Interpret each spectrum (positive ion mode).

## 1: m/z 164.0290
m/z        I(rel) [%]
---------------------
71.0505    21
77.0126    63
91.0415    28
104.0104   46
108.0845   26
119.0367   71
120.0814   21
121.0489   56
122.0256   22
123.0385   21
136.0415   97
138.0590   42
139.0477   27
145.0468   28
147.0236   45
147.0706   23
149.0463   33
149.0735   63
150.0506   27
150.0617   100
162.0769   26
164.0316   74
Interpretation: No formula scored well. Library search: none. Elutes at 2.2 min.

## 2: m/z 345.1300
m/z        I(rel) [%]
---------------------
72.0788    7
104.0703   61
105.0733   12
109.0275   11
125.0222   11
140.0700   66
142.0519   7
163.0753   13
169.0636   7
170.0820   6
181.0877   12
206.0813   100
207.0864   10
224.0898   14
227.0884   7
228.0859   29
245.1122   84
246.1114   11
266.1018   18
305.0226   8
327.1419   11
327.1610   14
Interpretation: Fragments with one fitting formula: 170.0820 C8H12NO3+, 104.0703 C4H10NO2+. No formula scored well. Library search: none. Elutes at 2.2 min.

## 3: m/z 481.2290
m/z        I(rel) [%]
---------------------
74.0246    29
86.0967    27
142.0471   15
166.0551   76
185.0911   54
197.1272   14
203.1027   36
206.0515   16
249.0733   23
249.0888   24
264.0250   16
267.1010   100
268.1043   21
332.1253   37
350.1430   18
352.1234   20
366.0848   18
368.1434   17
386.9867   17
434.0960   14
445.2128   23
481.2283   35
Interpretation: Fragments with one fitting formula: 86.0967 C5H12N+. Often a marker: 86.0967 (leucine or isoleucine immonium); isomers are possible. No formula scored well. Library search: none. Elutes at 2.2 min.

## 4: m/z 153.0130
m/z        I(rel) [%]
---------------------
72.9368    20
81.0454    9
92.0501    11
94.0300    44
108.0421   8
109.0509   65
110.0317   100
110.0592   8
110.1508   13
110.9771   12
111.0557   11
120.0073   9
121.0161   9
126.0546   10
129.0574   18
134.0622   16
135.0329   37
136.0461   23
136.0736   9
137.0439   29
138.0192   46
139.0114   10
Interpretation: Fragments with one fitting formula: 81.0454 C4H5N2+. No formula scored well. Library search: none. Elutes at 2.3 min.

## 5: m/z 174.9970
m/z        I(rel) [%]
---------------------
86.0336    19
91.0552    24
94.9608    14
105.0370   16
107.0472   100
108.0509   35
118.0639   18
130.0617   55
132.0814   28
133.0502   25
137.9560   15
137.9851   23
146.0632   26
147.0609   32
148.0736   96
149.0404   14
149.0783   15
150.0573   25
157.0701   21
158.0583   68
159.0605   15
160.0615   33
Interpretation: No formula scored well. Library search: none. Elutes at 2.4 min.

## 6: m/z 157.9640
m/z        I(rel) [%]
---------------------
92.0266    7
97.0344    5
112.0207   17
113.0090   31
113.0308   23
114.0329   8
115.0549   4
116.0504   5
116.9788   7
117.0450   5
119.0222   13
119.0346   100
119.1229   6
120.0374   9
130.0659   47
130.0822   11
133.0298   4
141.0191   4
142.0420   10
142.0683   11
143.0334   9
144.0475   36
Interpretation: No formula scored well. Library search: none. Elutes at 2.4 min.

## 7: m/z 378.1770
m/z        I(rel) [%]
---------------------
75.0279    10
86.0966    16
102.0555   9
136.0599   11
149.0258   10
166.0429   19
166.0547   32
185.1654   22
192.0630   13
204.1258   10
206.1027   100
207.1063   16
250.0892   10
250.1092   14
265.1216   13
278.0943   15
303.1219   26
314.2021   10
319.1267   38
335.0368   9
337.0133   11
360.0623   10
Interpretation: Fragments with one fitting formula: 102.0555 C4H8NO2+, 86.0966 C5H12N+. Often a marker: 86.0966 (leucine or isoleucine immonium); isomers are possible. No formula scored well. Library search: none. Elutes at 2.4 min.

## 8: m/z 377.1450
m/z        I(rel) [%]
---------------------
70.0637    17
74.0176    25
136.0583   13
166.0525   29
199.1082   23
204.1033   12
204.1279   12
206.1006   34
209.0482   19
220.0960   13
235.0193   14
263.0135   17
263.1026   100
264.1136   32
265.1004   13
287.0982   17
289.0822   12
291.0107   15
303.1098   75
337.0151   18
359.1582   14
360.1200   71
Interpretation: Tentative formulas, best first: C17H21N4O6+, score 0.23. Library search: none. Elutes at 2.5 min.

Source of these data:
Species: Lecanicillium psalliotae
Acquired on: Xevo TQ MS
This injection: strain: H35; medium: brown rice
Study: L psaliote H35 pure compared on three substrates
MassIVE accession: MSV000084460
